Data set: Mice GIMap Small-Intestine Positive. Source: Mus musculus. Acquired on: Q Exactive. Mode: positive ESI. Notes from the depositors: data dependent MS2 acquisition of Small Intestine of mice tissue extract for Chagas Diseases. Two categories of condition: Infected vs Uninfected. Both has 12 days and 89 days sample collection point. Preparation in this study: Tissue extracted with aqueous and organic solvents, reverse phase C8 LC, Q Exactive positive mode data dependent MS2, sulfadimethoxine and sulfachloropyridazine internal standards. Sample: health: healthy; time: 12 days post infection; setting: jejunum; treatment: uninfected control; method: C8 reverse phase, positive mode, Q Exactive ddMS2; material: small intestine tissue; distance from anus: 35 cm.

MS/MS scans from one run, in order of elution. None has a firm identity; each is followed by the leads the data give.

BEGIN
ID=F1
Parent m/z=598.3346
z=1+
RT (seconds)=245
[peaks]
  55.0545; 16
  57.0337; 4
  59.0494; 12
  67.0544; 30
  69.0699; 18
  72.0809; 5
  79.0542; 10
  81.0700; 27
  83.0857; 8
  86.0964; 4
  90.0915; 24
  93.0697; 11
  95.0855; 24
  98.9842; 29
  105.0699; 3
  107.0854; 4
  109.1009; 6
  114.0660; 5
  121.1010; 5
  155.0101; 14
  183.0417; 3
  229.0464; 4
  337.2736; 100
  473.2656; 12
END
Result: Candidate ion formulas, none certain: C27H53NO11P+ (score 0.71, explains 97%); C32H49NNaO8+ (score 0.26, explains 97%). Top candidate: [M+H]+ of C27H52NO11P. Under C27H53NO11P+: fragments: 473.2656 C24H42O7P+, 337.2736 C21H37O3+, 155.0101 C3H8O5P+, 121.1010 C9H13+, 109.1009 C8H13+, 107.0854 C8H11+, 98.9842 H4O4P+, 95.0855 C7H11+, 93.0697 C7H9+, 90.0915 C4H12NO+, 83.0857 C6H11+, 81.0700 C6H9+, 79.0542 C6H7+, 72.0809 C4H10N+, 69.0699 C5H9+, 67.0544 C5H7+, 59.0494 C3H7O+, 57.0337 C3H5O+, 55.0545 C4H7+. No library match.

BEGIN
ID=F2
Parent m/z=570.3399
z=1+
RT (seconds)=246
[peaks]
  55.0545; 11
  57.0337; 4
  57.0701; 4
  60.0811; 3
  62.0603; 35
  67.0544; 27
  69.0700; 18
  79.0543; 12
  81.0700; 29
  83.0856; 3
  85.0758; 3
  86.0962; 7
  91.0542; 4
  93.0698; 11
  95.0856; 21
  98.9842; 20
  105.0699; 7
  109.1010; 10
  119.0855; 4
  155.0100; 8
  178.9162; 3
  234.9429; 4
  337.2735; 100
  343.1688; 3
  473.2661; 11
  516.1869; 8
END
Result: By mass alone: 109.1010 C8H13+, 105.0699 C8H9+, 95.0856 C7H11+, 93.0698 C7H9+, 86.0962 C5H12N+, 81.0700 C6H9+, 79.0543 C6H7+, 69.0700 C5H9+, 67.0544 C5H7+, 62.0603 C2H8NO+, 55.0545 C4H7+. Candidate ion formulas, none certain: C26H53NO10P+ (score 0.43, explains 94%); C31H49NNaO7+ (score 0.11, explains 94%). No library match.

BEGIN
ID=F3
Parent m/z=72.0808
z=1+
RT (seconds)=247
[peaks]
  53.0390; 2
  55.0182; 2
  55.0546; 53 <C4H7+>
  56.0498; 3 <C3H6N+>
  57.0576; 16
  72.0808; 100 <C4H10N+ precursor>
END
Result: Composition C4H10N+; not identified further. Estimated probability 1.00.

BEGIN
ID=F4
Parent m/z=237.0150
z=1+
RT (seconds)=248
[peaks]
  61.0109; 55 <C2H5S+>
  70.0652; 3
  86.0059; 31 <C3H4NS+>
  110.0714; 3
  152.0165; 72 <C7H6NOS+>
  164.0166; 4 <C8H6NOS+>
  177.0118; 74 <C8H5N2OS+>
  191.0273; 14 <C9H7N2OS+>
  193.9730; 8
  237.0154; 100 <C10H9N2OS2+ precursor>
END
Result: [M+H]+ of C10H8N2OS2; best candidate, uncertain: 2-(4,5-dihydro-1,3-thiazol-2-yl)-1,3-benzothiazol-6-ol, Oc1ccc2nc(C3=NCCS3)sc2c1. Likely class: Benzothiazoles. Estimated probability 0.51.
Ranked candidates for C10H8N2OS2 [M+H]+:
- 2-(4,5-dihydro-1,3-thiazol-2-yl)-1,3-benzothiazol-6-ol, Oc1ccc2nc(C3=NCCS3)sc2c1: 0.51
- 2-(4,5-dihydro-1,3-thiazol-2-yl)-1,2-benzothiazol-3-one, O=c1c2ccccc2sn1C1=NCCS1: 0.04
- 2-(4,5-dihydro-1,3-thiazol-2-yl)-1,3-benzothiazol-4-ol, Oc1cccc2sc(C3=NCCS3)nc12: 0.04
- none of these: 0.41

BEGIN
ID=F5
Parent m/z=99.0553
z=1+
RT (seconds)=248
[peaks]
  54.0342; 2 <C3H4N+>
  55.0545; 1
  56.0498; 20 <C3H6N+>
  57.0450; 6 <C2H5N2+>
  58.0290; 17 <C2H4NO+>
  58.0654; 7
  70.0653; 1
  71.0605; 5 <C3H7N2+>
  72.0444; 6 <C3H6NO+>
  72.0810; 1
  81.0448; 6 <C4H5N2+>
  82.0286; 2 <C4H4NO+>
  82.0652; 21
  99.0553; 100 <C4H7N2O+ precursor>
END
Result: Composition C4H7N2O+; not identified further. Estimated probability 1.00.

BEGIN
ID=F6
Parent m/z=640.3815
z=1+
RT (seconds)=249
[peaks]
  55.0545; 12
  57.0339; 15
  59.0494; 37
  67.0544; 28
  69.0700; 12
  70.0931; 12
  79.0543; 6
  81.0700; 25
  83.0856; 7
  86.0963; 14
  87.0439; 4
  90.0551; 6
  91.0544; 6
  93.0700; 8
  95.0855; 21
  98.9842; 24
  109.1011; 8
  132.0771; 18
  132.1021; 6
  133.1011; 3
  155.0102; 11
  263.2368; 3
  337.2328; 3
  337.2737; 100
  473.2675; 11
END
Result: By mass alone: 132.1021 C6H14NO2+, 109.1011 C8H13+, 95.0855 C7H11+, 93.0700 C7H9+, 91.0544 C7H7+, 90.0551 C3H8NO2+, 86.0963 C5H12N+, 83.0856 C6H11+, 81.0700 C6H9+, 79.0543 C6H7+, 69.0700 C5H9+, 67.0544 C5H7+, 59.0494 C3H7O+, 57.0339 C3H5O+, 55.0545 C4H7+. No confident formula. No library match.

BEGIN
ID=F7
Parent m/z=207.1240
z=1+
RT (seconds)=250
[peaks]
  56.0498; 13 <C3H6N+>
  66.0339; 7 <C4H4N+>
  70.0652; 12 <C4H8N+>
  73.0648; 17 <C4H9O+>
  81.0699; 6 <C6H9+>
  83.0604; 37 <C4H7N2+>
  84.0446; 7 <C4H6NO+>
  93.0699; 11 <C7H9+>
  95.0603; 16 <C5H7N2+>
  97.0761; 12 <C5H9N2+>
  107.0604; 7 <C6H7N2+>
  108.0561; 6 <C5H6N3+>
  110.0714; 6 <C5H8N3+>
  111.0917; 7 <C6H11N2+>
  115.9641; 50
  116.9715; 7
  120.0808; 90 <C8H10N+>
  122.0714; 13 <C6H8N3+>
  123.0916; 6 <C7H11N2+>
  124.0871; 40 <C6H10N3+>
  137.0818; 6 <C6H9N4+>
  148.0869; 45 <C8H10N3+>
  156.9900; 6
  164.1185; 13 <C9H14N3+>
  165.1134; 100 <C8H13N4+>
  166.0859; 10
  166.0976; 22 <C8H12N3O+>
  207.1269; 44
END
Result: C10H15N4O+; most likely C10H14N4O as [M+H]+. No structure assigned. Estimated probability 0.79.

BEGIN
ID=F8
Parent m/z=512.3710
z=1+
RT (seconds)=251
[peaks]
  55.0545; 9 <C4H7+>
  57.0339; 19 <C3H5O+>
  57.0702; 45 <C4H9+>
  60.0446; 23
  60.0811; 53
  67.0544; 11 <C5H7+>
  69.0701; 23 <C5H9+>
  71.0856; 28 <C5H11+>
  74.0965; 23
  81.0699; 28 <C6H9+>
  83.0855; 10 <C6H11+>
  85.1013; 11 <C6H13+>
  88.0392; 21
  95.0854; 12 <C7H11+>
  97.1013; 8 <C7H13+>
  98.9841; 90 <H4O4P+>
  109.1011; 8 <C8H13+>
  112.9997; 27 <CH6O4P+>
  127.0152; 11 <C2H8O4P+>
  155.0102; 43 <C3H8O5P+>
  169.0260; 8 <C4H10O5P+>
  183.0419; 100 <C5H12O5P+>
  327.2888; 19 <C20H39O3+>
  338.2774; 30
  339.2824; 8
  340.2829; 25
  341.3054; 64 <C21H41O3+>
  449.3053; 27
END
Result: Ion formula probably C25H55NO7P+. Estimated probability 0.66.

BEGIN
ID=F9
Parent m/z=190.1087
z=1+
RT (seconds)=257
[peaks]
  56.0498; 9 <C3H6N+>
  62.9293; 18
  67.0293; 21 <C3H3N2+>
  80.0495; 15 <C5H6N+>
  81.0448; 14 <C4H5N2+>
  95.0603; 10 <C5H7N2+>
  103.9556; 31
  105.0699; 28
  107.0604; 17 <C6H7N2+>
  108.0557; 19 <C5H6N3+>
  110.0713; 27 <C5H8N3+>
  111.0795; 12
  120.0558; 8 <C6H6N3+>
  120.0808; 10
  121.9662; 100
  122.0713; 33 <C6H8N3+>
  123.9643; 9
  125.9805; 8
  144.9822; 62
  147.0666; 10 <C7H7N4+>
  148.0872; 29 <C8H10N3+>
  148.9960; 22
  149.0821; 68 <C7H9N4+>
  150.0900; 33 <C7H10N4+•>
  163.0980; 21 <C8H11N4+>
  167.0072; 13
  173.0822; 24 <C9H9N4+>
  190.1095; 83 <C9H12N5+ precursor>
END
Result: Composition C9H12N5+; not identified further. This scan alone may not settle the call. Estimated probability 0.97.

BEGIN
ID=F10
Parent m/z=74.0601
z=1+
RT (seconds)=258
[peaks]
  56.0498; 44 <C3H6N+>
  57.0338; 10 <C3H5O+>
  57.0701; 2
  74.0601; 100 <C3H8NO+ precursor>
END
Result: [M+H]+ of C3H7NO; best candidate, uncertain: Aminoacetone, CC(=O)CN. Estimated probability 0.52.
Ranked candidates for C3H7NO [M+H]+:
- Aminoacetone, CC(=O)CN: 0.52
- none of these: 0.48

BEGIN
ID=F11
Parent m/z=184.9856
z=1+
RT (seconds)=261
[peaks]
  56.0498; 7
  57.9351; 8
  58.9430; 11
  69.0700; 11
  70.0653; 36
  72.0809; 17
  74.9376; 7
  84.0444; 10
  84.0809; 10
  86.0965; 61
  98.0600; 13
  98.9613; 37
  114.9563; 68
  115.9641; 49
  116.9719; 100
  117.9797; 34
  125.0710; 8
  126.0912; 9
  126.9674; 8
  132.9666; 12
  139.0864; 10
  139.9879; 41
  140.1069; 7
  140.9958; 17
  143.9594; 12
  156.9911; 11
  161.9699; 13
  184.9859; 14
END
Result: Likely inorganic or metal-containing ion. Estimated probability 0.80.

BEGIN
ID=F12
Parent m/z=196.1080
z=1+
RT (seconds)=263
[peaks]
  55.0546; 17 <C4H7+>
  56.0498; 25 <C3H6N+>
  69.0448; 23 <C3H5N2+>
  70.0652; 100 <C4H8N+>
  72.0809; 28 <C4H10N+>
  81.0448; 75 <C4H5N2+>
  82.0651; 20 <C5H8N+>
  83.0604; 26 <C4H7N2+>
  85.0760; 29 <C4H9N2+>
  95.0603; 21 <C5H7N2+>
  97.0758; 33 <C5H9N2+>
  109.0761; 29 <C6H9N2+>
  110.0714; 19 <C5H8N3+>
  111.0918; 35 <C6H11N2+>
  112.0869; 48 <C5H10N3+>
  113.1074; 16 <C6H13N2+>
  114.1025; 41 <C5H12N3+>
  116.0706; 35 <C5H10NO2+>
  123.0917; 17 <C7H11N2+>
  136.0871; 16 <C7H10N3+>
  138.1024; 48 <C7H12N3+>
  150.0914; 38
  150.1029; 25 <C8H12N3+>
  151.0863; 16 <C8H11N2O+>
  153.1133; 26
  155.1292; 30
  179.1292; 28
  196.1084; 97 <C9H14N3O2+ precursor>
END
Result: [M+H]+ of C9H13N3O2; best candidate, uncertain: 1-(1H-imidazol-5-ylmethyl)pyrrolidine-2-carboxylic acid, O=C(O)C1CCCN1Cc1cnc[nH]1. Estimated probability 0.58.
Ranked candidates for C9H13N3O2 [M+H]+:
- 1-(1H-imidazol-5-ylmethyl)pyrrolidine-2-carboxylic acid, O=C(O)C1CCCN1Cc1cnc[nH]1: 0.58
- 3-(1H-imidazol-5-yl)-2-(prop-2-enylamino)propanoic acid, C=CCNC(Cc1cnc[nH]1)C(=O)O: 0.05
- none of these: 0.37

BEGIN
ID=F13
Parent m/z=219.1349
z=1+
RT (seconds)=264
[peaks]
  56.0498; 27 <C3H6N+>
  59.0607; 16 <C2H7N2+>
  68.0496; 19 <C4H6N+>
  69.0338; 8
  69.0448; 9 <C3H5N2+>
  70.0653; 23 <C4H8N+>
  72.0808; 84 <C4H10N+>
  86.0964; 18 <C5H12N+>
  94.0652; 9 <C6H8N+>
  95.0604; 27 <C5H7N2+>
  108.0560; 8 <C5H6N3+>
  109.0760; 23 <C6H9N2+>
  110.0713; 43 <C5H8N3+>
  112.0870; 27 <C5H10N3+>
  113.0596; 50
  120.0808; 10
  122.0713; 9 <C6H8N3+>
  135.0666; 9 <C6H7N4+>
  136.0870; 70 <C7H10N3+>
  137.0820; 47 <C6H9N4+>
  151.0975; 16 <C7H11N4+>
  161.0824; 19 <C8H9N4+>
  176.0932; 23 <C8H10N5+>
  177.1136; 29
  178.1080; 33 <C8H12N5+>
  195.9971; 24
  202.1090; 25 <C10H12N5+>
  219.1366; 100 <C10H15N6+ precursor>
END
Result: Ion formula probably C10H15N6+. Estimated probability 0.57.

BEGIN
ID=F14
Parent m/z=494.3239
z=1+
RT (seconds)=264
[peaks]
  55.0545; 11 <C4H7+>
  57.0339; 9 <C3H5O+>
  58.0653; 3
  60.0812; 16
  67.0544; 28 <C5H7+>
  69.0700; 10 <C5H9+>
  72.0808; 4
  79.0542; 5 <C6H7+>
  81.0699; 29 <C6H9+>
  83.0854; 8 <C6H11+>
  86.0964; 5
  93.0698; 5 <C7H9+>
  95.0856; 23 <C7H11+>
  98.9839; 4
  109.1012; 9 <C8H13+>
  112.9998; 69 <CH6O4P+>
  121.1008; 4 <C9H13+>
  135.1175; 4
  169.0261; 88 <C4H10O5P+>
  187.0362; 4 <C4H12O6P+>
  245.2262; 3
  263.2361; 14 <C18H31O+>
  337.2737; 100 <C21H37O3+>
  339.2808; 4
  340.2852; 4 <C20H38NO3+>
END
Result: C24H49NO7P+; most likely C24H45O7P as [M+NH4]+. No structure assigned. Likely class: Glycerophospholipids. Estimated probability 0.76.

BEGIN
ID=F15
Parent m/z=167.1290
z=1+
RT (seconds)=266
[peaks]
  56.0498; 16 <C3H6N+>
  59.0606; 17 <C2H7N2+>
  68.0495; 12 <C4H6N+>
  70.0652; 14 <C4H8N+>
  81.0447; 7 <C4H5N2+>
  82.0651; 14 <C5H8N+>
  83.0603; 14 <C4H7N2+>
  84.0807; 10 <C5H10N+>
  85.0760; 12 <C4H9N2+>
  97.0760; 9 <C5H9N2+>
  98.0712; 8 <C4H8N3+>
  104.0575; 8
  109.0760; 36 <C6H9N2+>
  110.0715; 7 <C5H8N3+>
  110.0838; 8
  111.0915; 12 <C6H11N2+>
  112.0868; 11 <C5H10N3+>
  120.0807; 13
  121.0841; 100
  122.0710; 7 <C6H8N3+>
  124.0505; 13
  124.0869; 19 <C6H10N3+>
  125.0821; 85 <C5H9N4+>
  126.1024; 14 <C6H12N3+>
  138.1023; 8 <C7H12N3+>
  139.0865; 5
  150.1024; 34 <C8H12N3+>
  167.1291; 44 <C8H15N4+ precursor>
END
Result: Composition C8H15N4+; not identified further. Estimated probability 0.98.

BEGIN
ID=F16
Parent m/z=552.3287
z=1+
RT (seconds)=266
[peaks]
  55.0545; 13 <C4H7+>
  57.0338; 3
  57.0702; 4 <C4H9+>
  60.0811; 4
  67.0543; 29 <C5H7+>
  69.0699; 12 <C5H9+>
  70.0651; 3
  79.0542; 9 <C6H7+>
  81.0697; 26 <C6H9+>
  83.0855; 4
  86.0964; 14 <C5H12N+>
  91.0543; 3
  93.0699; 9 <C7H9+>
  95.0856; 24 <C7H11+>
  98.9842; 26
  104.1069; 13 <C5H14NO+>
  107.0853; 4
  109.1010; 9 <C8H13+>
  114.0661; 20
  121.1011; 3
  123.1170; 3
  124.9998; 3
  155.0099; 11
  184.0728; 18 <C10H11NNaO+>
  337.2738; 100 <C21H37O3+>
  473.2664; 9
END
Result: Ion formula probably C31H47NNaO6+. Another ion of the same compound would help confirm this. Estimated probability 0.83.

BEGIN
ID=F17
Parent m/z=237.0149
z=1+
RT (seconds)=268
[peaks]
  61.0109; 56 <C2H5S+>
  86.0059; 31 <C3H4NS+>
  152.0165; 67 <C7H6NOS+>
  164.0163; 4 <C8H6NOS+>
  177.0118; 75 <C8H5N2OS+>
  191.0275; 13 <C9H7N2OS+>
  193.9725; 6
  237.0154; 100 <C10H9N2OS2+ precursor>
END
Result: [M+H]+ of C10H8N2OS2; best candidate, uncertain: 2-(4,5-dihydro-1,3-thiazol-2-yl)-1,3-benzothiazol-6-ol, Oc1ccc2nc(C3=NCCS3)sc2c1. Likely class: Benzothiazoles. Estimated probability 0.54.
Ranked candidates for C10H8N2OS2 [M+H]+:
- 2-(4,5-dihydro-1,3-thiazol-2-yl)-1,3-benzothiazol-6-ol, Oc1ccc2nc(C3=NCCS3)sc2c1: 0.54
- none of these: 0.46

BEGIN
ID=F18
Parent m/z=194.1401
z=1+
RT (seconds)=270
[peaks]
  56.0498; 15 <C3H6N+>
  58.0655; 29 <C3H8N+>
  59.0607; 10 <C2H7N2+>
  68.0495; 12 <C4H6N+>
  70.0652; 20 <C4H8N+>
  81.0448; 34 <C4H5N2+>
  83.0604; 22 <C4H7N2+>
  95.0604; 17 <C5H7N2+>
  98.0713; 10 <C4H8N3+>
  107.0492; 17
  109.0760; 15 <C6H9N2+>
  110.0714; 32 <C5H8N3+>
  111.0917; 32 <C6H11N2+>
  112.0869; 37 <C5H10N3+>
  114.0662; 48
  120.0808; 53
  123.0665; 12 <C5H7N4+>
  125.0823; 11 <C5H9N4+>
  135.0442; 100
  136.0870; 61 <C7H10N3+>
  148.0756; 14
  151.0978; 24 <C7H11N4+>
  152.1172; 12
  153.0408; 11
  153.1134; 31 <C7H13N4+>
  166.1090; 38 <C7H12N5+>
  177.1136; 17
  194.1402; 60 <C9H16N5+ precursor>
END
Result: Ion formula probably C9H16N5+. Estimated probability 0.71.

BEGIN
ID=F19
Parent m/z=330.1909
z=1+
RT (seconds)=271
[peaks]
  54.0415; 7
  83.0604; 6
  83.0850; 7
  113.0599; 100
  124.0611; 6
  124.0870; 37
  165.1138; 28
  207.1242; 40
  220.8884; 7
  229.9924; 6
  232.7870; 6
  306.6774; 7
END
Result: By mass alone: 165.1138 C8H13N4+, 124.0870 C6H10N3+, 113.0599 C6H9O2+, 83.0850 C6H11+, 83.0604 C4H7N2+. No confident formula. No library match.
